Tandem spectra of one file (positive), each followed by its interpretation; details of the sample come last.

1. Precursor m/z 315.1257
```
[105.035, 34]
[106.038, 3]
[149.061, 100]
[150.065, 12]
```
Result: Likely Diethylene glycol dibenzoate, O=C(OCCOCCOC(=O)c1ccccc1)c1ccccc1 or a close isomer (C18H18O5, [M+H]+). Eluted at 8.2 min.
Peak formulas, by exact mass: 105.035 C7H5O+; 149.061 C9H9O2+ loss of C9H10O3
Chance of each structure for C18H18O5 [M+H]+: Diethylene glycol dibenzoate, O=C(OCCOCCOC(=O)c1ccccc1)c1ccccc1 (0.45); not listed (0.55)

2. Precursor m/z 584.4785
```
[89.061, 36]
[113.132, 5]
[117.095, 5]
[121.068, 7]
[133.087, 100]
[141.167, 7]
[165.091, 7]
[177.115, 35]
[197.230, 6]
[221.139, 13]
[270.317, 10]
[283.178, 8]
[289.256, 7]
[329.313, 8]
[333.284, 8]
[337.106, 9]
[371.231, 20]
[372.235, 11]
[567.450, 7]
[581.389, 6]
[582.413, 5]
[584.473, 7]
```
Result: Ion formula probably C30H66NO9+. A better scan would help confirm this. Eluted at 8.0 min.
Peak formulas, by exact mass: 89.061 C4H9O2+; 113.132 C8H17+; 121.068 C8H9O+; 133.087 C6H13O3+; 141.167 C10H21+; 165.091 C10H13O2+; 177.115 C8H17O4+; 221.139 C10H21O5+; 270.317 C18H40N+; 283.178 C12H27O7+; 289.256 C20H33O+; 371.231 C16H35O9+; 567.450 C30H63O9+ loss of NH3; 584.473 C30H66NO9+ (precursor)
Chance of each structure for C30H62O9 [M+NH4]+: CCCCCCCCCCCCCCOCCOCCOCCOCCOCCOCCOCCOCCO (0.31); not listed (0.69)

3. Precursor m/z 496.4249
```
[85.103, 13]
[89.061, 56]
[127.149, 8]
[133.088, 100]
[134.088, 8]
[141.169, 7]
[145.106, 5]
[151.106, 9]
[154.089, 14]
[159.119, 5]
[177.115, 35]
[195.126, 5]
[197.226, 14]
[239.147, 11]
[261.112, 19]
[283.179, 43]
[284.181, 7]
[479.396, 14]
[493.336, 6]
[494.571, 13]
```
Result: C26H58NO7+; most likely C26H54O7 as [M+NH4]+. No structure assigned. A better scan would help confirm this. Eluted at 7.9 min.
Peak formulas, by exact mass: 85.103 C6H13+; 127.149 C9H19+; 154.089 C8H12NO2+; 159.119 C12H15+; 195.126 C8H19O5+; 197.226 C14H29+; 283.179 C12H27O7+; 479.396 C26H55O7+ loss of NH3
Chance of each structure for C26H54O7 [M+NH4]+: 3,6,9,12,15,18-Hexaoxadotriacontan-1-ol, CCCCCCCCCCCCCCOCCOCCOCCOCCOCCOCCO (0.28); CCCCCCCCCCCCC(C)OCCOCCOCCOCCOCCOCCO (in silico) (0.05); not listed (0.67)

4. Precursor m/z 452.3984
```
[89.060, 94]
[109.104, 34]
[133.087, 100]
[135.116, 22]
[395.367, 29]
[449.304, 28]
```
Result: C24H54NO6+; most likely C24H50O6 as [M+NH4]+. No structure assigned. A better scan would help confirm this. Eluted at 8.2 min.
Peak formulas, by exact mass: 109.104 C8H13+; 135.116 C10H15+
Chance of each structure for C24H50O6 [M+NH4]+: CCCCCCCCCCCCCCOCCOCCOCCOCCOCCO (0.44); not listed (0.56)

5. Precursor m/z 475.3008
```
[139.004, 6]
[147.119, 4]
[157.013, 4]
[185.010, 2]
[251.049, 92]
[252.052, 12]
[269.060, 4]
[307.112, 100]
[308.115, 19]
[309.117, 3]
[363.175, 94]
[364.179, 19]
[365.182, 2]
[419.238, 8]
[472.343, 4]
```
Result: C28H44O4P+; most likely C28H43O4P as [M+H]+. No structure assigned. Class: Organic phosphoric acids and derivatives. Eluted at 8.1 min.
Peak formulas, by exact mass: 307.112 C16H20O4P+ loss of C12H24; 363.175 C20H28O4P+ loss of C8H16; 419.238 C24H36O4P+ loss of C4H8
Chance of each structure for C28H43O4P [M+H]+: bis(2,4-ditert-butylphenyl) hydrogen phosphate, CC(C)(C)c1ccc(OP(=O)(O)Oc2ccc(C(C)(C)C)cc2C(C)(C)C)c(C(C)(C)C)c1 (0.30); bis(2,6-ditert-butylphenyl) hydrogen phosphate, CC(C)(C)c1cccc(C(C)(C)C)c1OP(=O)(O)Oc1c(C(C)(C)C)cccc1C(C)(C)C (0.07); CC(C)(C)CC(C)(C)c1ccc(OP(=O)(O)Oc2ccc(C(C)(C)CC(C)(C)C)cc2)cc1 (0.04); bis(3,5-ditert-butylphenyl) hydrogen phosphate, CC(C)(C)c1cc(OP(=O)(O)Oc2cc(C(C)(C)C)cc(C(C)(C)C)c2)cc(C(C)(C)C)c1 (0.03); not listed (0.56)

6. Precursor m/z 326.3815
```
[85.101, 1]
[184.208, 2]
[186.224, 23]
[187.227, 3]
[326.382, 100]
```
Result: Tentatively Didecyl-dimethylammonium, CCCCCCCCCC[N+](C)(C)CCCCCCCCCC or a related isomer (C22H48N, [M]+). Class: Organonitrogen compounds. A better scan would help confirm this. Eluted at 7.9 min.
Peak formulas, by exact mass: 184.208 C12H26N+ loss of C10H22; 186.224 C12H28N+ loss of C10H20; 326.382 C22H48N+ (precursor)
Chance of each structure for C22H48N [M]+: Didecyl-dimethylammonium, CCCCCCCCCC[N+](C)(C)CCCCCCCCCC (0.66); not listed (0.34)

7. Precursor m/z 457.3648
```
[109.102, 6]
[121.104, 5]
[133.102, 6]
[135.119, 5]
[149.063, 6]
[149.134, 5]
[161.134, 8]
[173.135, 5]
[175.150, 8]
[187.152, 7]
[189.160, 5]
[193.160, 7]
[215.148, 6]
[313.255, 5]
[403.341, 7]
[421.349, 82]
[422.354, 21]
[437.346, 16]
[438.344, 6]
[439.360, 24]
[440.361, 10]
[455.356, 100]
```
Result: Ion formula probably C30H47O3+. What was isolated is the M+2 isotope of that ion. Eluted at 8.1 min.

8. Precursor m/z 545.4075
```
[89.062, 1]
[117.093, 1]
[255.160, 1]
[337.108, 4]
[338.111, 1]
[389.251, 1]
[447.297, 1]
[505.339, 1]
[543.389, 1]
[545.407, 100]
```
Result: Ion formula probably C28H58NaO8+. This ion alone may not settle the call. Eluted at 8.0 min.

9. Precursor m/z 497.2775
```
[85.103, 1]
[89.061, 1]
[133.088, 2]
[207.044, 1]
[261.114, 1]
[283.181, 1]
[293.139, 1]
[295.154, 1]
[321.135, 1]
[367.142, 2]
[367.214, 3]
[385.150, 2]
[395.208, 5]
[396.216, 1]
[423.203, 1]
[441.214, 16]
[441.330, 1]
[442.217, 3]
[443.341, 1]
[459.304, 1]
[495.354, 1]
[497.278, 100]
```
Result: Ion formula probably C24H42NaO9+. A better scan would help confirm this. Eluted at 7.7 min.
Peak formulas, by exact mass: 89.061 C4H9O2+; 133.088 C6H13O3+; 293.139 C14H22NaO5+; 367.142 C16H24NaO8+ loss of C8H18O; 385.150 C16H26NaO9+ loss of C8H16; 423.203 C20H32NaO8+ loss of C4H10O; 441.214 C20H34NaO9+ loss of C4H8; 497.278 C24H42NaO9+ (precursor)

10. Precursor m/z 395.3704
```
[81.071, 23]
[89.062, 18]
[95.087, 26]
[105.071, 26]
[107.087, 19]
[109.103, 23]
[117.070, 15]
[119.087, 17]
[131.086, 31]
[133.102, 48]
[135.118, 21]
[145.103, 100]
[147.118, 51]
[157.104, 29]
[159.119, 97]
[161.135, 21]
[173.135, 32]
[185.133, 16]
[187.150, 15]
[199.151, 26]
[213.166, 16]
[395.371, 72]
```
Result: C29H47+; most likely C29H50O2 as [M+H-2H2O]+. No structure assigned. Class: Steroids and steroid derivatives. Eluted at 7.8 min.
Peak formulas, by exact mass: 81.071 C6H9+; 95.087 C7H11+; 105.071 C8H9+; 107.087 C8H11+; 109.103 C8H13+; 117.070 C9H9+; 119.087 C9H11+; 131.086 C10H11+; 133.102 C10H13+; 135.118 C10H15+; 145.103 C11H13+; 147.118 C11H15+; 157.104 C12H13+; 159.119 C12H15+; 161.135 C12H17+; 173.135 C13H17+; 185.133 C14H17+; 187.150 C14H19+; 199.151 C15H19+ loss of C14H28; 213.166 C16H21+ loss of C13H26; 395.371 C29H47+ (precursor)

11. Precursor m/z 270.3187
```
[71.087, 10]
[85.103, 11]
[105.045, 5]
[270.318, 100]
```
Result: Ion formula C18H40N+; adduct and structure open. Class: Organonitrogen compounds. A better scan would help confirm this. Eluted at 7.8 min.
Peak formulas, by exact mass: 71.087 C5H11+ loss of C13H29N; 85.103 C6H13+ loss of C12H27N; 270.318 C18H40N+ (precursor)

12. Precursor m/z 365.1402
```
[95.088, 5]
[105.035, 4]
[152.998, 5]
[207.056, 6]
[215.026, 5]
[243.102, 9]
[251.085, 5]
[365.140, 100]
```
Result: Tentatively Di(propylene glycol) dibenzoate, CC(COCC(C)OC(=O)c1ccccc1)OC(=O)c1ccccc1 or a related isomer (C20H22O5, [M+Na]+). A better scan would help confirm this. Eluted at 7.7 min.
Peak formulas, by exact mass: 95.088 C7H11+; 105.035 C7H5O+; 365.140 C20H22NaO5+ (precursor)
Chance of each structure for C20H22O5 [M+Na]+: Di(propylene glycol) dibenzoate, CC(COCC(C)OC(=O)c1ccccc1)OC(=O)c1ccccc1 (0.10); 3-(3-benzoyloxypropoxy)propyl benzoate, O=C(OCCCOCCCOC(=O)c1ccccc1)c1ccccc1 (0.05); 2-(2-benzoyloxypropoxy)propyl benzoate, CC(COC(=O)c1ccccc1)OCC(C)OC(=O)c1ccccc1 (0.04); [2-(benzoyloxymethyl)-2-(hydroxymethyl)butyl] benzoate, CCC(CO)(COC(=O)c1ccccc1)COC(=O)c1ccccc1 (0.03); not listed (0.78)

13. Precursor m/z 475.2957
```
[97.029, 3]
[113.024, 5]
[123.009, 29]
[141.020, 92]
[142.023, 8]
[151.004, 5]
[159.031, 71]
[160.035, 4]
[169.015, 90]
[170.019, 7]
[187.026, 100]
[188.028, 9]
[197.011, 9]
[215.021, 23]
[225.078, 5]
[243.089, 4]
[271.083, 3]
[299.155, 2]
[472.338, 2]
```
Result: C24H43O9+; most likely C24H42O9 as [M+H]+. No structure assigned. A better scan would help confirm this. Eluted at 7.7 min.
Peak formulas, by exact mass: 113.024 C5H5O3+; 141.020 C6H5O4+; 159.031 C6H7O5+; 169.015 C7H5O5+; 187.026 C7H7O6+; 197.011 C8H5O6+; 215.021 C8H7O7+; 225.078 C11H13O5+

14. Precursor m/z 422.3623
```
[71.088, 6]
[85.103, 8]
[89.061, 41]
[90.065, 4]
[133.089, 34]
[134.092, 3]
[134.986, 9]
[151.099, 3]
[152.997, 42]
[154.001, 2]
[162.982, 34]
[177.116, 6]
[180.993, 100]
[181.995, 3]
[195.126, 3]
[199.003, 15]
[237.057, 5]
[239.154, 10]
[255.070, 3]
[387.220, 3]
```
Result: Low-mass fragments fit 89.061 C4H9O2+, 85.103 C6H13+, 71.088 C5H11+. Often a marker: 89.061 (polyethylene glycol unit); isomers are possible. Eluted at 7.6 min.

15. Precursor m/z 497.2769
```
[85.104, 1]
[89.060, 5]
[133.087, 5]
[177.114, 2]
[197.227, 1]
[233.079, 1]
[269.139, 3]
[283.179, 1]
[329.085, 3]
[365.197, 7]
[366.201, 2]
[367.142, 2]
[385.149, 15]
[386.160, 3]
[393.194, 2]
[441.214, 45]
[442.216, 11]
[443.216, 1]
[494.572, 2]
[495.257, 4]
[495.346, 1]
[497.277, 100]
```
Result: Ion formula C28H43NaO4P+; adduct and structure open. This ion alone may not settle the call. Eluted at 8.1 min.

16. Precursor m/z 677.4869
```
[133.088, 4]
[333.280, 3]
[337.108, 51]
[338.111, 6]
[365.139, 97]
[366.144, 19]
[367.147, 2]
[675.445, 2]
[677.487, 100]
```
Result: Ion formula probably C34H70NaO11+. This ion alone may not settle the call. Eluted at 8.0 min.

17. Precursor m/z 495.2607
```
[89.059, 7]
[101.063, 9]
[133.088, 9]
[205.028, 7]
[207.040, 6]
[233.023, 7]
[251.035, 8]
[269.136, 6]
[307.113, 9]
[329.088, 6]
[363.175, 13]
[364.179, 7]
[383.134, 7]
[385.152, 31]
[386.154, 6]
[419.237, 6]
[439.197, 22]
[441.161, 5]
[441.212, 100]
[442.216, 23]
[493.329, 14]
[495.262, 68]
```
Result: Mass differences fit C4H8 to 439.197. Low-mass fragments fit 89.059 C4H9O2+. Eluted at 8.1 min.

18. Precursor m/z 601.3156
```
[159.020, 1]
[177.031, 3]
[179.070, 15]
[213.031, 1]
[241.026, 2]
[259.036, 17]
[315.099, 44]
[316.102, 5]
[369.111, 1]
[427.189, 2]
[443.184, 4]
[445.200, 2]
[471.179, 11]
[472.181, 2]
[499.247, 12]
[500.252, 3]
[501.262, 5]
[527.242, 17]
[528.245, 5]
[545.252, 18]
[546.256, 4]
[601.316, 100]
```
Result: C28H51NaO10P+; most likely C28H51O10P as [M+Na]+. No structure assigned. A better scan would help confirm this. Eluted at 8.2 min.
Peak formulas, by exact mass: 427.189 C19H33NaO7P+ loss of C9H18O3; 443.184 C19H33NaO8P+ loss of C9H18O2; 471.179 C20H33NaO9P+ loss of C8H18O; 527.242 C24H41NaO9P+ loss of C4H10O; 545.252 C24H43NaO10P+ loss of C4H8; 601.316 C28H51NaO10P+ (precursor)

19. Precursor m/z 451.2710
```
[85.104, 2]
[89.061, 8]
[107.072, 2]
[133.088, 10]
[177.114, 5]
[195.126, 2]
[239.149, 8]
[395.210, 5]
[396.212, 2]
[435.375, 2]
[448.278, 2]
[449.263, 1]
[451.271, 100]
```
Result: Mass differences fit C4H8 to 395.210. Low-mass fragments fit 89.061 C4H9O2+. Often a marker: 89.061 (polyethylene glycol unit); isomers are possible. Formula candidates: C25H39O7+ (score 0.27, explains 77%). Eluted at 7.9 min.

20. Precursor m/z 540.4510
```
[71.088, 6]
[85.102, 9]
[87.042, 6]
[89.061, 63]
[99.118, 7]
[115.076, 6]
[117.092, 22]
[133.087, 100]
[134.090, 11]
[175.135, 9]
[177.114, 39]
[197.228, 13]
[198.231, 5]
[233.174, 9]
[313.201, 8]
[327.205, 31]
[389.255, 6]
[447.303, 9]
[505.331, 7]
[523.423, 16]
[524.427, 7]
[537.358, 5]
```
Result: Tentatively CCCCCCCCCCCCCCOCCOCCOCCOCCOCCOCCOCCO or a related isomer (C28H58O8, [M+NH4]+). A better scan would help confirm this. Eluted at 7.9 min.
Peak formulas, by exact mass: 85.102 C6H13+; 99.118 C7H15+; 115.076 C6H11O2+; 117.092 C6H13O2+; 175.135 C9H19O3+; 197.228 C14H29+; 233.174 C12H25O4+; 327.205 C14H31O8+; 523.423 C28H59O8+ loss of NH3
Chance of each structure for C28H58O8 [M+NH4]+: CCCCCCCCCCCCCCOCCOCCOCCOCCOCCOCCOCCO (0.59); not listed (0.41)

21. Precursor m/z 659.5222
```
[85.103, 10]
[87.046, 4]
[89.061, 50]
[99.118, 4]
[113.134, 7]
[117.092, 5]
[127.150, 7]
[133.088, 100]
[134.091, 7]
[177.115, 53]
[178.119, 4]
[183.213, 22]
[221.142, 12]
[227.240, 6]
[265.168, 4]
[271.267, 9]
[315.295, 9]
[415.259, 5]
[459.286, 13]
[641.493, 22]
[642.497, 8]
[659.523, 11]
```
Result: Ion formula probably C39H72NaO6+. Eluted at 7.6 min.
Peak formulas, by exact mass: 85.103 C6H13+; 99.118 C7H15+; 113.134 C8H17+; 117.092 C6H13O2+; 127.150 C9H19+; 183.213 C13H27+; 221.142 C10H21O5+; 227.240 C15H31O+; 265.168 C12H25O6+; 271.267 C17H35O2+; 315.295 C19H39O3+; 659.523 C39H72NaO6+ (precursor)

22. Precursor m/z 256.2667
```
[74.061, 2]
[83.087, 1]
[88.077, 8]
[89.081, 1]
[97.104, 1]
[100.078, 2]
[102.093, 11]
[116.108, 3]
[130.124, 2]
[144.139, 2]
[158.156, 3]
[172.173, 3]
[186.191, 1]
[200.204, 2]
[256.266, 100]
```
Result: Tentatively Palmitamide, CCCCCCCCCCCCCCCC(N)=O or a related isomer (C16H33NO, [M+H]+). A better scan would help confirm this. Eluted at 7.8 min.
Peak formulas, by exact mass: 74.061 C3H8NO+ loss of C13H26; 83.087 C6H11+ loss of C10H23NO; 88.077 C4H10NO+ loss of C12H24; 97.104 C7H13+ loss of C9H21NO; 100.078 C5H10NO+ loss of C11H24; 102.093 C5H12NO+ loss of C11H22; 116.108 C6H14NO+ loss of C10H20; 130.124 C7H16NO+ loss of C9H18; 144.139 C8H18NO+ loss of C8H16; 158.156 C9H20NO+ loss of C7H14; 200.204 C12H26NO+ loss of C4H8; 256.266 C16H34NO+ (precursor)
Chance of each structure for C16H33NO [M+H]+: Palmitamide, CCCCCCCCCCCCCCCC(N)=O (0.29); not listed (0.71)

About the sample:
Source: Homo sapiens
Mass spectrometer: maXis
Preparation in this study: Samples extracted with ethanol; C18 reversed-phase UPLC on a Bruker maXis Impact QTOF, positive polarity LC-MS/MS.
Clinical group: healthy late preterm infant
Material: oral cavity swab
Method: C18 RP-UPLC maXis Impact positive mode
Repository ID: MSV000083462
